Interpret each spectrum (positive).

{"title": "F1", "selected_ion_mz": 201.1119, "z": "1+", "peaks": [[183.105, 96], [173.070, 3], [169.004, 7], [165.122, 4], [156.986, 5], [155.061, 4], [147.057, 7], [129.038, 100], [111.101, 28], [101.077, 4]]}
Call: Ion formula probably C10H17O4+. A better scan would help confirm this. Eluted at 420 s.

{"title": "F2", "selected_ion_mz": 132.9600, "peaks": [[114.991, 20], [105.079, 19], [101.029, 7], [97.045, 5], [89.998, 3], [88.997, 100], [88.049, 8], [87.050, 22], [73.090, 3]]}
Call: Reads as inorganic or metal-containing ion. A better scan would help confirm this. Eluted at 420 s.

{"title": "F3", "selected_ion_mz": 229.1431, "z": "1+", "peaks": [[211.133, 100, "C12H19O3+ (loss of H2O)"], [193.076, 12], [147.060, 40], [142.084, 2], [141.087, 5], [129.054, 33, "C6H9O3+ (loss of C6H12O)"], [111.058, 6], [88.094, 3], [83.087, 4]]}
Call: Ion C12H21O4+, likely [M+H]+ of C12H20O4; structure open. A better scan would help confirm this. Eluted at 420 s.

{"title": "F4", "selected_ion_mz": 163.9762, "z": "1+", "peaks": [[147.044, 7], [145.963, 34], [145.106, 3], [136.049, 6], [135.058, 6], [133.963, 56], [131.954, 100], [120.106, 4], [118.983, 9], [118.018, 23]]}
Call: Reads as inorganic or metal-containing ion. A better scan would help confirm this. Eluted at 419 s.

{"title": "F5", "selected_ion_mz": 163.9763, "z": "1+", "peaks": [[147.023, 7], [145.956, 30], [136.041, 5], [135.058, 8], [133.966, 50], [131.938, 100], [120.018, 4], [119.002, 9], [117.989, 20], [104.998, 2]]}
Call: Reads as inorganic or metal-containing ion. A better scan would help confirm this. Eluted at 420 s.

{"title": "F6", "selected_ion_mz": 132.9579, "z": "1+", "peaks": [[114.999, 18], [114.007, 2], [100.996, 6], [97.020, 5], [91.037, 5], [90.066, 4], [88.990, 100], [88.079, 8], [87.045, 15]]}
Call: Reads as inorganic or metal-containing ion. A better scan would help confirm this. Eluted at 421 s.

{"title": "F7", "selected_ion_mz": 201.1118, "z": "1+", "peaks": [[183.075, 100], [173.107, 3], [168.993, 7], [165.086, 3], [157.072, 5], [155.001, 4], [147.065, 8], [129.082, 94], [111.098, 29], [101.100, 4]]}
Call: Ion formula probably C10H17O4+. A better scan would help confirm this. Some main peaks are unassigned, so the spectrum may be mixed. Eluted at 421 s.

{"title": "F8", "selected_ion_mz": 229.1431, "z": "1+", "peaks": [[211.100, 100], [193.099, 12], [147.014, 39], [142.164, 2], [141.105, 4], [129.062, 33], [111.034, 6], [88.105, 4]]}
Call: Ion formula probably C12H21O4+. A better scan would help confirm this. Some main peaks are unassigned, so the spectrum may be mixed. Eluted at 421 s.

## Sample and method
Sample origin: Homo sapiens
MS platform: LTQ Orbitrap Velos (Thermo Scientific)
Sample: material: maternal plasma
Title: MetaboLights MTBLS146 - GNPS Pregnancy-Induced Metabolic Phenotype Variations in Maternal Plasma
